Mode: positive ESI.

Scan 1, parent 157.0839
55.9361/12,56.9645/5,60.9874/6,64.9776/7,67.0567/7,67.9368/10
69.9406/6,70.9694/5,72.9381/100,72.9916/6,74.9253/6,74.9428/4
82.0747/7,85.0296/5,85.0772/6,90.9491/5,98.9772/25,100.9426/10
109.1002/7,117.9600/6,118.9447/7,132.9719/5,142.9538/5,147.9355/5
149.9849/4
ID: Low-mass fragments fit 85.0772 C4H9N2+, 72.9916 C2HO3+.

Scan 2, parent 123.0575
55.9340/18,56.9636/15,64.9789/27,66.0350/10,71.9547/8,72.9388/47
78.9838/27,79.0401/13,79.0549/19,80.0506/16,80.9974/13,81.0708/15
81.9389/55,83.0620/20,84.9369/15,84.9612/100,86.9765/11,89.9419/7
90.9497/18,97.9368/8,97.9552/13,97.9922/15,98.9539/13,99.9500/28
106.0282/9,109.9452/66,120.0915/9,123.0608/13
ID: Low-mass fragments fit 80.0506 C5H6N+, 79.0549 C6H7+, 66.0350 C4H4N+.

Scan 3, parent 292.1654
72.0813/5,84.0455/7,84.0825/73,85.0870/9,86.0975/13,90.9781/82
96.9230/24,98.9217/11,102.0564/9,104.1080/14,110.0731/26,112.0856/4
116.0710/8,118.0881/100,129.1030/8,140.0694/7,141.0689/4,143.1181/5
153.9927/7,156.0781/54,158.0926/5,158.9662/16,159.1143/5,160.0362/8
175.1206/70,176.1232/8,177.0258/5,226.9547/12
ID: Low-mass fragments fit 116.0710 C5H10NO2+, 104.1080 C5H14NO+, 102.0564 C4H8NO2+, 86.0975 C5H12N+, 84.0455 C4H6NO+.

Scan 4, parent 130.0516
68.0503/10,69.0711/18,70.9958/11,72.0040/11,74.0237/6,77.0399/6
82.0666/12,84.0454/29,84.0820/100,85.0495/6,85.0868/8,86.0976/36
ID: Neutral losses: CH2O2 to 84.0454. Low-mass fragments fit 84.0454 C4H6NO+, 82.0666 C5H8N+, 77.0399 C6H5+, 74.0237 C2H4NO2+, 68.0503 C4H6N+. Commonly read as 84.0454 (glutamate or glutamine fragment), though other structures fit.

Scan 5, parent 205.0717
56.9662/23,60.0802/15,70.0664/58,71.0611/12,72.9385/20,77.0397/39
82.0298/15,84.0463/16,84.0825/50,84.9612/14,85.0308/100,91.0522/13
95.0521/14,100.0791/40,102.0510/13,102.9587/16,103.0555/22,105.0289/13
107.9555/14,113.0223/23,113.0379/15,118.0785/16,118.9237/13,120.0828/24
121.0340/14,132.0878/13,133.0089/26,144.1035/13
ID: Low-mass fragments fit 82.0298 C4H4NO+, 71.0611 C3H7N2+, 70.0664 C4H8N+, 60.0802 C3H10N+. Commonly read as 70.0664 (proline immonium), though other structures fit.

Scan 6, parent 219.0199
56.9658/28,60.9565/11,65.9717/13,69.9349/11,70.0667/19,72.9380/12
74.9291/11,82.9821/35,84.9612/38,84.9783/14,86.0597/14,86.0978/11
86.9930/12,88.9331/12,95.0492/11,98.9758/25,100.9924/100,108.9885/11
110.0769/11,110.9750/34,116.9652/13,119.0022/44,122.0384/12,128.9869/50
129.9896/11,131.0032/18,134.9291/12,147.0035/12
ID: Unassigned.

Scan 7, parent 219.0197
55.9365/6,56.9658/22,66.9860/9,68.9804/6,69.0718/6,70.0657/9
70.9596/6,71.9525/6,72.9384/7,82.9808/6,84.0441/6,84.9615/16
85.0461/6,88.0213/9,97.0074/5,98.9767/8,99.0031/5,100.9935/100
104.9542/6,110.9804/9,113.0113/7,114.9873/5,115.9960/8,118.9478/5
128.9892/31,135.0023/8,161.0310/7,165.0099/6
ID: Neutral losses: C6H10O5 to 56.9658.

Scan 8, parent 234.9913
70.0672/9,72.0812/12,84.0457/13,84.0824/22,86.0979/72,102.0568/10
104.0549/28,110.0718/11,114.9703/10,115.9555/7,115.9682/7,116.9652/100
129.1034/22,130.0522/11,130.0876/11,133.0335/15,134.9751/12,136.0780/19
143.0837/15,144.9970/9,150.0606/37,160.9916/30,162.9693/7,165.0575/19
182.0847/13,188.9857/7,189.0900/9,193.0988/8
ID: Neutral losses: C2H2O3 to 160.9916.

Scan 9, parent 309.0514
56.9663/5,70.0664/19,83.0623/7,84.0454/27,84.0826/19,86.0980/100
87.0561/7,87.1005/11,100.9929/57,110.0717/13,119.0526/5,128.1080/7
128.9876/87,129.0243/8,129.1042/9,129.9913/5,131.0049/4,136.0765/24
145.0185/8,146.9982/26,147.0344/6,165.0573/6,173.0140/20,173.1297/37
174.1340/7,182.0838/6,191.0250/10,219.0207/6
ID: Neutral losses: C6H10O5 to 146.9982, C6H12O6 to 128.9876. Low-mass fragments fit 128.1080 C7H14NO+, 87.0561 C3H7N2O+, 86.0980 C5H12N+, 84.0454 C4H6NO+, 70.0664 C4H8N+. Commonly read as 86.0980 (leucine or isoleucine immonium), 84.0454 (glutamate or glutamine fragment), 70.0664 (proline immonium), though other structures fit.

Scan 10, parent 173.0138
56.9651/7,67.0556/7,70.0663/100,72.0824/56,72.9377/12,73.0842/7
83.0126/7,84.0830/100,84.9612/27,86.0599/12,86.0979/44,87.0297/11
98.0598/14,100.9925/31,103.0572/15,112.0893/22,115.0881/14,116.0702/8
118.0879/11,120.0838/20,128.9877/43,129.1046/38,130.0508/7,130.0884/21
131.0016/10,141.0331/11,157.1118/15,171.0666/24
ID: Not annotated.

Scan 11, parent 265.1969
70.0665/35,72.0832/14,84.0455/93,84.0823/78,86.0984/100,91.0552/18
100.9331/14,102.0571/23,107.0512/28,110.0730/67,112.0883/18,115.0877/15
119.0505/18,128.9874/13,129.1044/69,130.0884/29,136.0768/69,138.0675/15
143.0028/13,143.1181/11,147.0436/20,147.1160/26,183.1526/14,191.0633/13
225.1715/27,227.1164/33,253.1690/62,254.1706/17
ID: Low-mass fragments fit 91.0552 C7H7+. Commonly read as 91.0552 (benzyl or tropylium), though other structures fit.

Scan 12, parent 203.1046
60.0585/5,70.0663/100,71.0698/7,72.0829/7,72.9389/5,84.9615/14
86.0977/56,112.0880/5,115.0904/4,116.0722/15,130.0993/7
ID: Low-mass fragments fit 116.0722 C5H10NO2+, 86.0977 C5H12N+, 70.0663 C4H8N+. Commonly read as 86.0977 (leucine or isoleucine immonium), 70.0663 (proline immonium), though other structures fit.

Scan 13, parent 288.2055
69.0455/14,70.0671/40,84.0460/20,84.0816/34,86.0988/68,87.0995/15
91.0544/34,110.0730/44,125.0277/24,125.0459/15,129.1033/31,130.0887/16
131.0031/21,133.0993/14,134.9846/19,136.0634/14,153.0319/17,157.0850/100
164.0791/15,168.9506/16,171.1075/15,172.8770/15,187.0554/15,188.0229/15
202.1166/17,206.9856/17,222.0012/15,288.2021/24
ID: Low-mass fragments fit 91.0544 C7H7+, 84.0816 C5H10N+, 69.0455 C3H5N2+. Commonly read as 91.0544 (benzyl or tropylium), 84.0816 (lysine or pipecolate immonium), though other structures fit.

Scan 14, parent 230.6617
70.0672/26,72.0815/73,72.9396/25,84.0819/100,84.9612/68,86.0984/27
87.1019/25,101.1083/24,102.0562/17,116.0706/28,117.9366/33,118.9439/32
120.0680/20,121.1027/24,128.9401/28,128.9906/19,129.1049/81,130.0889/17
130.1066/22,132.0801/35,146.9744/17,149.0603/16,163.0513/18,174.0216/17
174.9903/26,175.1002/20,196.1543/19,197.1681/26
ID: Unassigned.

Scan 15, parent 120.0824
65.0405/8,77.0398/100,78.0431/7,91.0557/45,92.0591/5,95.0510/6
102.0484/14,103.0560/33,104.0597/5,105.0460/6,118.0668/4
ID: Neutral losses: NH3 to 103.0560. Low-mass fragments fit 91.0557 C7H7+, 77.0398 C6H5+. Commonly read as 91.0557 (benzyl or tropylium), though other structures fit.

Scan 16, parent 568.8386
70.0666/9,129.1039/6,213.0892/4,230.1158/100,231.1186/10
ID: Low-mass fragments fit 129.1039 C6H13N2O+, 70.0666 C4H8N+.

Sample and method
Species: Scopulariopsis
MS platform: impact
Preparation in this study: Fungi grown alone on cheese curd agar; UPLC C18 gradient 10-100% acetonitrile over 12 min, held at 100% for 2 min; MS2 on qTOF (Bruker impact).
Sample: strain: JB370; medium: cheese curd agar; treatment: monoculture (no partner)
Study: Fungi IKproject pooledbiologicalreplicates MS2
